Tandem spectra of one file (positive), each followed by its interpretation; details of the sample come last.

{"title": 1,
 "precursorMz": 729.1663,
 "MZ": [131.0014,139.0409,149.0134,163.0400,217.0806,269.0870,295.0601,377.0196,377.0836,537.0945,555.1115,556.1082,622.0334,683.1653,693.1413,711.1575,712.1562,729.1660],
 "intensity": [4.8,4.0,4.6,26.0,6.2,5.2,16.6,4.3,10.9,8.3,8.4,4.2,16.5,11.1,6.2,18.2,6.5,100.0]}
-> C32H34NaO18+; most likely C32H34O18 as [M+Na]+. No structure assigned. Observed at 135 s.
Fragment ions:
163.0400 C9H7O3+
269.0870 C9H17O9+
711.1575 C32H32NaO17+ loss of H2O
729.1660 C32H34NaO18+ (precursor)
Candidates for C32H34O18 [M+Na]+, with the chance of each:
O=C(OC1CC(O)(C(=O)O)CC(O)C1O)C1=Cc2cc(O)c(O)cc2C(c2ccc(O)c(O)c2)C1C(=O)OC1CC(O)(C(=O)O)CC(O)C1O 0.11
O=C(C=Cc1cc(O)c2c(c1)C(c1ccc(O)c(O)c1)C(C(=O)OC1CC(O)(C(=O)O)CC(O)C1O)O2)OC1CC(O)(C(=O)O)CC(O)C1O 0.06
O=C(C=Cc1ccc(O)c2c1C(C(=O)OC1CC(O)(C(=O)O)CC(O)C1O)C(c1ccc(O)c(O)c1)O2)OC1CC(O)(C(=O)O)CC(O)C1O 0.06
O=C(C=Cc1ccc(O)c(O)c1-c1c(C=CC(=O)OC2CC(O)(C(=O)O)CC(O)C2O)ccc(O)c1O)OC1CC(O)(C(=O)O)CC(O)C1O 0.05
O=C(C=Cc1cc(O)c2c(c1)C(C(=O)OC1CC(O)(C(=O)O)CC(O)C1O)C(c1ccc(O)c(O)c1)O2)OC1CC(O)(C(=O)O)CC(O)C1O 0.04
not listed 0.68

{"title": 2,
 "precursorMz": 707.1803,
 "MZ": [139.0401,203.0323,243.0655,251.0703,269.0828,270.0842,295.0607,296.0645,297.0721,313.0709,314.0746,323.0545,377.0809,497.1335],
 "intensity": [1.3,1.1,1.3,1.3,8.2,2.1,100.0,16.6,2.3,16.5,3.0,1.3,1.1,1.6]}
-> [M+H]+ of C32H34O18; best candidate, uncertain: O=C(OC1CC(O)(C(=O)O)CC(O)C1O)C1=Cc2cc(O)c(O)cc2C(c2ccc(O)c(O)c2)C1C(=O)OC1CC(O)(C(=O)O)CC(O)C1O. Observed at 110 s.
Fragment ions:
269.0828 C16H13O4+
295.0607 C17H11O5+
313.0709 C17H13O6+
Candidates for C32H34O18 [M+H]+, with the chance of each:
O=C(OC1CC(O)(C(=O)O)CC(O)C1O)C1=Cc2cc(O)c(O)cc2C(c2ccc(O)c(O)c2)C1C(=O)OC1CC(O)(C(=O)O)CC(O)C1O 0.51
O=C(C=Cc1cc(O)c2c(c1)C(c1ccc(O)c(O)c1)C(C(=O)OC1CC(O)(C(=O)O)CC(O)C1O)O2)OC1CC(O)(C(=O)O)CC(O)C1O 0.04
O=C(C=Cc1ccc(O)c2c1C(C(=O)OC1CC(O)(C(=O)O)CC(O)C1O)C(c1ccc(O)c(O)c1)O2)OC1CC(O)(C(=O)O)CC(O)C1O 0.04
O=C(C=Cc1cc(O)c2c(c1)C(C(=O)OC1CC(O)(C(=O)O)CC(O)C1O)C(c1ccc(O)c(O)c1)O2)OC1CC(O)(C(=O)O)CC(O)C1O 0.03
not listed 0.38

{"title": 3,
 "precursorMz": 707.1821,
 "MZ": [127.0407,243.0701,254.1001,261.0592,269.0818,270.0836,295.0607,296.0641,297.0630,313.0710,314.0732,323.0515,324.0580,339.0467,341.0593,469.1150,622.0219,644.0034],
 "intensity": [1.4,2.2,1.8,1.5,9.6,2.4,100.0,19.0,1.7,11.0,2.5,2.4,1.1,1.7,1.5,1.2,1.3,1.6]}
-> [M+H]+ of C32H34O18; best candidate, uncertain: O=C(OC1CC(O)(C(=O)O)CC(O)C1O)C1=Cc2cc(O)c(O)cc2C(c2ccc(O)c(O)c2)C1C(=O)OC1CC(O)(C(=O)O)CC(O)C1O. Observed at 68 s.
Fragment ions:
269.0818 C16H13O4+
295.0607 C17H11O5+
313.0710 C17H13O6+
Candidates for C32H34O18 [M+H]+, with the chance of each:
O=C(OC1CC(O)(C(=O)O)CC(O)C1O)C1=Cc2cc(O)c(O)cc2C(c2ccc(O)c(O)c2)C1C(=O)OC1CC(O)(C(=O)O)CC(O)C1O 0.51
O=C(C=Cc1cc(O)c2c(c1)C(c1ccc(O)c(O)c1)C(C(=O)OC1CC(O)(C(=O)O)CC(O)C1O)O2)OC1CC(O)(C(=O)O)CC(O)C1O 0.04
O=C(C=Cc1ccc(O)c2c1C(C(=O)OC1CC(O)(C(=O)O)CC(O)C1O)C(c1ccc(O)c(O)c1)O2)OC1CC(O)(C(=O)O)CC(O)C1O 0.04
O=C(C=Cc1cc(O)c2c(c1)C(C(=O)OC1CC(O)(C(=O)O)CC(O)C1O)C(c1ccc(O)c(O)c1)O2)OC1CC(O)(C(=O)O)CC(O)C1O 0.03
not listed 0.38

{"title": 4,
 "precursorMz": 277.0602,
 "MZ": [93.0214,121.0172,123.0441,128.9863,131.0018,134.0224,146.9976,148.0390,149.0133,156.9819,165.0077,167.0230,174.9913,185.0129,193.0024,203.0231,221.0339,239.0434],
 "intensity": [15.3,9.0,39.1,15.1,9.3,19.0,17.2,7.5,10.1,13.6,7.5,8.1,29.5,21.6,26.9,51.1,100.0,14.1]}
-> Reads as metal adduct ion. Observed at 90 s.

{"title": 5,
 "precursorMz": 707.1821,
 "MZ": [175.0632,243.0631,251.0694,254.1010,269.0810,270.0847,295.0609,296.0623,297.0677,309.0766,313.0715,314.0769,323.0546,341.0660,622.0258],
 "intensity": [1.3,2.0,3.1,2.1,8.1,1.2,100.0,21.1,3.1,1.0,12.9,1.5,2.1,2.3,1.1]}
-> [M+H]+ of C32H34O18; best candidate, uncertain: O=C(OC1CC(O)(C(=O)O)CC(O)C1O)C1=Cc2cc(O)c(O)cc2C(c2ccc(O)c(O)c2)C1C(=O)OC1CC(O)(C(=O)O)CC(O)C1O. Observed at 67 s.
Fragment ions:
269.0810 C16H13O4+
295.0609 C17H11O5+
313.0715 C17H13O6+
Candidates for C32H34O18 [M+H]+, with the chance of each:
O=C(OC1CC(O)(C(=O)O)CC(O)C1O)C1=Cc2cc(O)c(O)cc2C(c2ccc(O)c(O)c2)C1C(=O)OC1CC(O)(C(=O)O)CC(O)C1O 0.51
O=C(C=Cc1cc(O)c2c(c1)C(c1ccc(O)c(O)c1)C(C(=O)OC1CC(O)(C(=O)O)CC(O)C1O)O2)OC1CC(O)(C(=O)O)CC(O)C1O 0.04
O=C(C=Cc1ccc(O)c2c1C(C(=O)OC1CC(O)(C(=O)O)CC(O)C1O)C(c1ccc(O)c(O)c1)O2)OC1CC(O)(C(=O)O)CC(O)C1O 0.04
O=C(C=Cc1cc(O)c2c(c1)C(C(=O)OC1CC(O)(C(=O)O)CC(O)C1O)C(c1ccc(O)c(O)c1)O2)OC1CC(O)(C(=O)O)CC(O)C1O 0.03
not listed 0.38

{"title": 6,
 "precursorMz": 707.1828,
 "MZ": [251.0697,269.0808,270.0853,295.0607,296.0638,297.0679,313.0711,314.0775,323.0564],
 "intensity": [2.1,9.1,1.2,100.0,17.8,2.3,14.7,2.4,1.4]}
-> [M+H]+ of C32H34O18; best candidate, uncertain: O=C(OC1CC(O)(C(=O)O)CC(O)C1O)C1=Cc2cc(O)c(O)cc2C(c2ccc(O)c(O)c2)C1C(=O)OC1CC(O)(C(=O)O)CC(O)C1O. Observed at 139 s.
Fragment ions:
269.0808 C16H13O4+
295.0607 C17H11O5+
313.0711 C17H13O6+
Candidates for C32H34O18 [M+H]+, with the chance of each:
O=C(OC1CC(O)(C(=O)O)CC(O)C1O)C1=Cc2cc(O)c(O)cc2C(c2ccc(O)c(O)c2)C1C(=O)OC1CC(O)(C(=O)O)CC(O)C1O 0.51
O=C(C=Cc1cc(O)c2c(c1)C(c1ccc(O)c(O)c1)C(C(=O)OC1CC(O)(C(=O)O)CC(O)C1O)O2)OC1CC(O)(C(=O)O)CC(O)C1O 0.04
O=C(C=Cc1ccc(O)c2c1C(C(=O)OC1CC(O)(C(=O)O)CC(O)C1O)C(c1ccc(O)c(O)c1)O2)OC1CC(O)(C(=O)O)CC(O)C1O 0.04
O=C(C=Cc1cc(O)c2c(c1)C(C(=O)OC1CC(O)(C(=O)O)CC(O)C1O)C(c1ccc(O)c(O)c1)O2)OC1CC(O)(C(=O)O)CC(O)C1O 0.03
not listed 0.38

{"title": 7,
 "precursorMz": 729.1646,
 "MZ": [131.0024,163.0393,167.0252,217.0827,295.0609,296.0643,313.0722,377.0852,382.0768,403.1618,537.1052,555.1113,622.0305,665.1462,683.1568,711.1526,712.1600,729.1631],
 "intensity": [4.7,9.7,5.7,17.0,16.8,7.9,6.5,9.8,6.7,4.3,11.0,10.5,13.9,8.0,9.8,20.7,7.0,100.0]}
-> C32H34NaO18+; most likely C32H34O18 as [M+Na]+. No structure assigned. Observed at 136 s.
Fragment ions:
163.0393 C9H7O3+
295.0609 C17H11O5+
313.0722 C17H13O6+
377.0852 C16H18NaO9+
403.1618 C18H27O10+
665.1462 C31H30NaO15+ loss of CH2O2 + H2O
683.1568 C31H32NaO16+ loss of CH2O2
711.1526 C32H32NaO17+ loss of H2O
712.1600 C32H33NaO17+•
729.1631 C32H34NaO18+ (precursor)
Candidates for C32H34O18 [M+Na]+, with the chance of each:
O=C(OC1CC(O)(C(=O)O)CC(O)C1O)C1=Cc2cc(O)c(O)cc2C(c2ccc(O)c(O)c2)C1C(=O)OC1CC(O)(C(=O)O)CC(O)C1O 0.11
O=C(C=Cc1cc(O)c2c(c1)C(c1ccc(O)c(O)c1)C(C(=O)OC1CC(O)(C(=O)O)CC(O)C1O)O2)OC1CC(O)(C(=O)O)CC(O)C1O 0.06
O=C(C=Cc1ccc(O)c2c1C(C(=O)OC1CC(O)(C(=O)O)CC(O)C1O)C(c1ccc(O)c(O)c1)O2)OC1CC(O)(C(=O)O)CC(O)C1O 0.06
O=C(C=Cc1ccc(O)c(O)c1-c1c(C=CC(=O)OC2CC(O)(C(=O)O)CC(O)C2O)ccc(O)c1O)OC1CC(O)(C(=O)O)CC(O)C1O 0.05
O=C(C=Cc1cc(O)c2c(c1)C(C(=O)OC1CC(O)(C(=O)O)CC(O)C1O)C(c1ccc(O)c(O)c1)O2)OC1CC(O)(C(=O)O)CC(O)C1O 0.04
not listed 0.68

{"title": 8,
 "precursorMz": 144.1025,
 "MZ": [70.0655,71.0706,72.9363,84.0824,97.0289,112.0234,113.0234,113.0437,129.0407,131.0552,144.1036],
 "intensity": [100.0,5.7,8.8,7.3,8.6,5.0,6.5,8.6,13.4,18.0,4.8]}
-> Tentative composition C7H14NO2+. Observed at 25 s.
Fragment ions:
70.0655 C4H8N+ loss of C3H6O2
144.1036 C7H14NO2+ (precursor)

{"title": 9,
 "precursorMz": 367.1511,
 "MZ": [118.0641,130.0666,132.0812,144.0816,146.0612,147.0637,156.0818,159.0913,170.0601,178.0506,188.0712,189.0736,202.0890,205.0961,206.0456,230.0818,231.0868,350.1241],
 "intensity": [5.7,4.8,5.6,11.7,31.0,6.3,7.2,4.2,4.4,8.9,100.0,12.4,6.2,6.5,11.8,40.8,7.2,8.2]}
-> Tentatively 1-beta-D-Glucopyranosyl-L-tryptophan, NC(Cc1cn(C2OC(CO)C(O)C(O)C2O)c2ccccc12)C(=O)O or a related isomer (C17H22N2O7, [M+H]+). Observed at 34 s.
Fragment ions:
132.0812 C9H10N+
144.0816 C10H10N+
146.0612 C9H8NO+
156.0818 C11H10N+
159.0913 C10H11N2+
170.0601 C11H8NO+ loss of C6H15NO6
178.0506 C9H8NO3+ loss of C8H15NO4
188.0712 C11H10NO2+ loss of C6H13NO5
206.0456 C10H8NO4+ loss of C7H15NO3
230.0818 C13H12NO3+ loss of C4H11NO4
350.1241 C17H20NO7+ loss of NH3
Candidates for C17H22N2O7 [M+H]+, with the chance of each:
Tryptophan 2-C-mannoside, NC(Cc1c(C2OC(CO)C(O)C(O)C2O)[nH]c2ccccc12)C(=O)O 0.29
1-beta-D-Glucopyranosyl-L-tryptophan, NC(Cc1cn(C2OC(CO)C(O)C(O)C2O)c2ccccc12)C(=O)O 0.09
NC(Cc1c[nH]c2ccccc12)C(=O)OC1C(O)OC(CO)C(O)C1O 0.04
not listed 0.58

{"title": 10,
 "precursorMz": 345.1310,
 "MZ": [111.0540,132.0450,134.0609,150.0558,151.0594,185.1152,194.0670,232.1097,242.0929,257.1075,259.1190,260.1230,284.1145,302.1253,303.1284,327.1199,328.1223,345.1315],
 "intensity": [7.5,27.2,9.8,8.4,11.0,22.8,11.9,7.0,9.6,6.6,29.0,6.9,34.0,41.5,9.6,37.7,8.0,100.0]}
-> Mass differences fit H2O to 327.1199, HNCO to 302.1253. No formula scored well. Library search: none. Observed at 56 s.

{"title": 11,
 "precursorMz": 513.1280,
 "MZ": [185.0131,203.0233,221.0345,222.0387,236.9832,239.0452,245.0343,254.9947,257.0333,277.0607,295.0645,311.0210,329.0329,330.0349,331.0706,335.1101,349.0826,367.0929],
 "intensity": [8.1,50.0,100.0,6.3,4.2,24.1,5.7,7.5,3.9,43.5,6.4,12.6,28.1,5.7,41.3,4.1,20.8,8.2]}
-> No formula scored well. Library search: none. Observed at 101 s.

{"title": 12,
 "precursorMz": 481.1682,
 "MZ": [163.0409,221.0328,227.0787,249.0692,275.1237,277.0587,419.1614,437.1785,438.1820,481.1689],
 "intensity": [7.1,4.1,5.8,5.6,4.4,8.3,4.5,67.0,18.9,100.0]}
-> C21H30NaO11+; most likely C21H30O11 as [M+Na]+. No structure assigned. This ion alone may not settle the call. Observed at 105 s.
Fragment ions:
437.1785 C20H30NaO9+ loss of CO2
481.1689 C21H30NaO11+ (precursor)

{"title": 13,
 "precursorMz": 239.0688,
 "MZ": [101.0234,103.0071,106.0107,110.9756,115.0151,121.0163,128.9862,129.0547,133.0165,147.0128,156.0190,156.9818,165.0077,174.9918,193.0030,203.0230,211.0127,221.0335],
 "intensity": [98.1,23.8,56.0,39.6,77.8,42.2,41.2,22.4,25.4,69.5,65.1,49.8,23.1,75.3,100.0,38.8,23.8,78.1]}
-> Fragments with one fitting formula: 101.0234 C4H5O3+. No formula scored well. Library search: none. Observed at 95 s.

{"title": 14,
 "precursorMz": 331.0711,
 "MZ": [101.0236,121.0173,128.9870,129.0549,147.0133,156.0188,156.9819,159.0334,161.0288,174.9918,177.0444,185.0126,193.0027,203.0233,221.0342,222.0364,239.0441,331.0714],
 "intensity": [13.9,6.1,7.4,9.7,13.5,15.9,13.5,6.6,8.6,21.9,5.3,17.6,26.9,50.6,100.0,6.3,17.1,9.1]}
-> Reads as metal adduct ion. Observed at 94 s.

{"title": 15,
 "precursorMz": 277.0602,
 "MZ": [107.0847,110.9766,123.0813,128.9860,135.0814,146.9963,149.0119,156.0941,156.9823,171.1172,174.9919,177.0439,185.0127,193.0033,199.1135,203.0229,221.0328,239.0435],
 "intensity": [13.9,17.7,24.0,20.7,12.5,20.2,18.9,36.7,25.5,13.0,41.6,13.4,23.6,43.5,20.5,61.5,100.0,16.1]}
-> Reads as metal adduct ion. Observed at 111 s.

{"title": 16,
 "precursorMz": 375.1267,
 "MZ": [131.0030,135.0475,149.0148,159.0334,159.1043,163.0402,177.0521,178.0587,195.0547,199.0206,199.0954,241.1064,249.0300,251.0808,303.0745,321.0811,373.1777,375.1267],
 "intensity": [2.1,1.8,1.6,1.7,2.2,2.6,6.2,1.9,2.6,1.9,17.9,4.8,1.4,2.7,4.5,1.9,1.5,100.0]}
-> C14H24NaO10+; most likely C14H24O10 as [M+Na]+. No structure assigned. Observed at 154 s.
Fragment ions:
163.0402 C9H7O3+
177.0521 C8H10NaO3+ loss of C6H14O7
199.0954 C8H16NaO4+ loss of C6H8O6
375.1267 C14H24NaO10+ (precursor)

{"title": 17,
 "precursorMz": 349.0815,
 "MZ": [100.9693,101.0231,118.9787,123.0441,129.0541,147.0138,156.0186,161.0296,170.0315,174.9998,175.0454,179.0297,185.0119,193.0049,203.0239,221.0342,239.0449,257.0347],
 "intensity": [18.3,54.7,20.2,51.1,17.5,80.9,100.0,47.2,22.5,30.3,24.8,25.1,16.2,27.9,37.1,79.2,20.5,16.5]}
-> Mass differences fit C6H10O4 to 203.0239. Fragments with one fitting formula: 101.0231 C4H5O3+. No formula scored well. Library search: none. Observed at 94 s.

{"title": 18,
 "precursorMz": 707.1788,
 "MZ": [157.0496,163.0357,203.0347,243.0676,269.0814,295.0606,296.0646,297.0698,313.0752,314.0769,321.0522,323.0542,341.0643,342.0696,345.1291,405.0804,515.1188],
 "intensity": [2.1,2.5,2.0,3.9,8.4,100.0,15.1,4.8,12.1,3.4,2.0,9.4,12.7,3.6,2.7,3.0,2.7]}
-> C32H35O18+; most likely C32H34O18 as [M+H]+. No structure assigned. Observed at 55 s.
Fragment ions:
269.0814 C16H13O4+
295.0606 C17H11O5+
323.0542 C18H11O6+
Candidates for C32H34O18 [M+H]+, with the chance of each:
O=C(OC1CC(O)(C(=O)O)CC(O)C1O)C1=Cc2cc(O)c(O)cc2C(c2ccc(O)c(O)c2)C1C(=O)OC1CC(O)(C(=O)O)CC(O)C1O 0.50
O=C(C=Cc1cc(O)c2c(c1)C(c1ccc(O)c(O)c1)C(C(=O)OC1CC(O)(C(=O)O)CC(O)C1O)O2)OC1CC(O)(C(=O)O)CC(O)C1O 0.04
O=C(C=Cc1ccc(O)c2c1C(C(=O)OC1CC(O)(C(=O)O)CC(O)C1O)C(c1ccc(O)c(O)c1)O2)OC1CC(O)(C(=O)O)CC(O)C1O 0.04
O=C(C=Cc1cc(O)c2c(c1)C(C(=O)OC1CC(O)(C(=O)O)CC(O)C1O)C(c1ccc(O)c(O)c1)O2)OC1CC(O)(C(=O)O)CC(O)C1O 0.03
not listed 0.39

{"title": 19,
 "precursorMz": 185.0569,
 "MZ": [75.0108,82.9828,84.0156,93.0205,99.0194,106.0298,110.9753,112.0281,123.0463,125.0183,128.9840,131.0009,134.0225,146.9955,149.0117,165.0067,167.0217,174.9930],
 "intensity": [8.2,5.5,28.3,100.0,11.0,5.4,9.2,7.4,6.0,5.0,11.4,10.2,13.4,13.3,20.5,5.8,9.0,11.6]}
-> Ranked ion formulas (unconfirmed): C7H9N2O4+, score 0.32. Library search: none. Observed at 104 s.

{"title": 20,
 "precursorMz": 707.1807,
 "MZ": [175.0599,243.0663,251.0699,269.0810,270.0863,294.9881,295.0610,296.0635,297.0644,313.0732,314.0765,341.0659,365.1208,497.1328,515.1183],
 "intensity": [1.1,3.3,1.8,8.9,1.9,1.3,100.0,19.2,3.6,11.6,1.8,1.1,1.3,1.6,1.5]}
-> [M+H]+ of C32H34O18; best candidate, uncertain: O=C(OC1CC(O)(C(=O)O)CC(O)C1O)C1=Cc2cc(O)c(O)cc2C(c2ccc(O)c(O)c2)C1C(=O)OC1CC(O)(C(=O)O)CC(O)C1O. Likely class: Aryltetralin lignans. Observed at 106 s.
Fragment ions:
269.0810 C16H13O4+
295.0610 C17H11O5+
313.0732 C17H13O6+
Candidates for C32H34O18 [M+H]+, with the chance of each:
O=C(OC1CC(O)(C(=O)O)CC(O)C1O)C1=Cc2cc(O)c(O)cc2C(c2ccc(O)c(O)c2)C1C(=O)OC1CC(O)(C(=O)O)CC(O)C1O 0.51
O=C(C=Cc1cc(O)c2c(c1)C(c1ccc(O)c(O)c1)C(C(=O)OC1CC(O)(C(=O)O)CC(O)C1O)O2)OC1CC(O)(C(=O)O)CC(O)C1O 0.04
O=C(C=Cc1ccc(O)c2c1C(C(=O)OC1CC(O)(C(=O)O)CC(O)C1O)C(c1ccc(O)c(O)c1)O2)OC1CC(O)(C(=O)O)CC(O)C1O 0.04
O=C(C=Cc1cc(O)c2c(c1)C(C(=O)OC1CC(O)(C(=O)O)CC(O)C1O)C(c1ccc(O)c(O)c1)O2)OC1CC(O)(C(=O)O)CC(O)C1O 0.03
not listed 0.38

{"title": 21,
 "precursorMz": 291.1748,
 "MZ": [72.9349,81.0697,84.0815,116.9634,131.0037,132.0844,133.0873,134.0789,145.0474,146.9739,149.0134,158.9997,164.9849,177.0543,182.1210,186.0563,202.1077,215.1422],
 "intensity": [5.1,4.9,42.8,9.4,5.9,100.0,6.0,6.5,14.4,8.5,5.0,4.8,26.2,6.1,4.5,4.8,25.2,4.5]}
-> Fragments with one fitting formula: 84.0815 C5H10N+. Commonly read as 84.0815 (lysine or pipecolate immonium), though other structures fit. Ranked ion formulas (unconfirmed): C13H27N2O3S+, score 0.28. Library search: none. Observed at 149 s.

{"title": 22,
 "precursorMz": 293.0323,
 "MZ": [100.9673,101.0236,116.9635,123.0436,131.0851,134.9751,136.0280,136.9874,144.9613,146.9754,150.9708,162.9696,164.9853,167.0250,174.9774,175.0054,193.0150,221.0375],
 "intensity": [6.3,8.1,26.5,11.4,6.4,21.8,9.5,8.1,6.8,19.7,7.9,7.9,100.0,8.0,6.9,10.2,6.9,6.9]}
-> Reads as metal adduct ion. Observed at 102 s.

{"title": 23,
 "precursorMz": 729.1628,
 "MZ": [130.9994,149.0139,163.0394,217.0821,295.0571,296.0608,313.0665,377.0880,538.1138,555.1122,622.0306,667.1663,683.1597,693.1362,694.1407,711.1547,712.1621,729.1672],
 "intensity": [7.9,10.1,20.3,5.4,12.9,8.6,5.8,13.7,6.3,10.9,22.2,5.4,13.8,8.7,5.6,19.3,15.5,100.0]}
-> C32H34NaO18+; most likely C32H34O18 as [M+Na]+. No structure assigned. Observed at 132 s.
Fragment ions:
163.0394 C9H7O3+
295.0571 C15H12NaO5+
377.0880 C18H17O9+
667.1663 C31H32NaO15+ loss of CH2O3
683.1597 C31H32NaO16+ loss of CH2O2
711.1547 C32H32NaO17+ loss of H2O
712.1621 C32H33NaO17+•
729.1672 C32H34NaO18+ (precursor)
Candidates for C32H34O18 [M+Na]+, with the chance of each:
O=C(OC1CC(O)(C(=O)O)CC(O)C1O)C1=Cc2cc(O)c(O)cc2C(c2ccc(O)c(O)c2)C1C(=O)OC1CC(O)(C(=O)O)CC(O)C1O 0.11
O=C(C=Cc1cc(O)c2c(c1)C(c1ccc(O)c(O)c1)C(C(=O)OC1CC(O)(C(=O)O)CC(O)C1O)O2)OC1CC(O)(C(=O)O)CC(O)C1O 0.06
O=C(C=Cc1ccc(O)c2c1C(C(=O)OC1CC(O)(C(=O)O)CC(O)C1O)C(c1ccc(O)c(O)c1)O2)OC1CC(O)(C(=O)O)CC(O)C1O 0.06
O=C(C=Cc1ccc(O)c(O)c1-c1c(C=CC(=O)OC2CC(O)(C(=O)O)CC(O)C2O)ccc(O)c1O)OC1CC(O)(C(=O)O)CC(O)C1O 0.05
O=C(C=Cc1cc(O)c2c(c1)C(C(=O)OC1CC(O)(C(=O)O)CC(O)C1O)C(c1ccc(O)c(O)c1)O2)OC1CC(O)(C(=O)O)CC(O)C1O 0.04
not listed 0.68

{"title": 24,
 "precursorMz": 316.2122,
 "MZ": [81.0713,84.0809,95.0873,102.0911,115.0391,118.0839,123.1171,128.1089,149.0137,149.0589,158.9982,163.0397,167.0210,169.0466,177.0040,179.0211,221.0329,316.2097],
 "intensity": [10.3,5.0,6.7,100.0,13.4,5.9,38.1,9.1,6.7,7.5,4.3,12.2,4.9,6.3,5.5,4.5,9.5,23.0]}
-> C16H30NO5+; most likely C16H29NO5 as [M+H]+. No structure assigned. A better scan would help confirm this. Observed at 138 s.
Fragment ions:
84.0809 C5H10N+
102.0911 C5H12NO+
115.0391 C5H7O3+
123.1171 C9H15+ loss of C7H15NO5
163.0397 C9H7O3+ loss of C7H23NO2
316.2097 C16H30NO5+ (precursor)
Candidates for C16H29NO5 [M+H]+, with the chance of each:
COC(=O)CCC(=O)OCCN1C(C)(C)CC(O)CC1(C)C 0.09
CC1(C)CC(OC(=O)CCCC(=O)O)CC(C)(C)N1CCO (in silico) 0.03
not listed 0.88

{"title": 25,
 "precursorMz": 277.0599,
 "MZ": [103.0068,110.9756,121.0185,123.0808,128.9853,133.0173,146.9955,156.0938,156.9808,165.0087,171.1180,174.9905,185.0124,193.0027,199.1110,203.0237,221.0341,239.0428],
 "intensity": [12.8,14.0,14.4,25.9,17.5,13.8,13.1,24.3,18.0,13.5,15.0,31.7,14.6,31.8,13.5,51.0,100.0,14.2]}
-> Reads as metal adduct ion. Observed at 116 s.

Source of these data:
Source given for the study: food metagenome
Instrument: maXis
Extract: methanol
Method: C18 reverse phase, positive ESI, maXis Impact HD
Time: day 33 of fermentation
Strain: apple variety Fuji
Material: supernatant from fermenting juice
Latitude and longitude as deposited: 33.07 N, 116.59 W
Project: GFOP - Food - Plate1-26;28
Accession: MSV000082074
